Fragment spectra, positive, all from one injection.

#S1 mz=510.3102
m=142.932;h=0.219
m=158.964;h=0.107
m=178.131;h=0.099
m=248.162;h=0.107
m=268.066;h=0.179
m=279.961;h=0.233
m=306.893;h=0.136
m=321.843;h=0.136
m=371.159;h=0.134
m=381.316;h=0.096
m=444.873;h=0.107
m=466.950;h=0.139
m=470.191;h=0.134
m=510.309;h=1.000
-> Best ion formula, uncertain: C33H40N3O2+. This scan alone may not settle the call. Some main peaks are unassigned, so the spectrum may be mixed. RT = 595 s

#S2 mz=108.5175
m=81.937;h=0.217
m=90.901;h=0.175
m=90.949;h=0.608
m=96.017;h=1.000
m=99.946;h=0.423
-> Reads as inorganic or metal-containing ion. This scan alone may not settle the call. RT = 598 s

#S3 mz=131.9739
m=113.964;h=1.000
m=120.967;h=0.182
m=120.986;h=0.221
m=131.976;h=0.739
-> Reads as iron adduct ion (FeC2H6NO2+). This scan alone may not settle the call. RT = 599 s

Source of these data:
Organism or sample type: Homo sapiens
Mass spectrometer: maXis
Preparation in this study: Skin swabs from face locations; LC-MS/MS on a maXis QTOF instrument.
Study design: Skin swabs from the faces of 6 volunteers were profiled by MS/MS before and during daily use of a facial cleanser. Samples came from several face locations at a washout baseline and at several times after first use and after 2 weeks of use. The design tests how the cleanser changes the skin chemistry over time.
Material: facial skin swab
Treatment: Colgate facial cleanser
Time: day 1, 8 hours after first use
Project: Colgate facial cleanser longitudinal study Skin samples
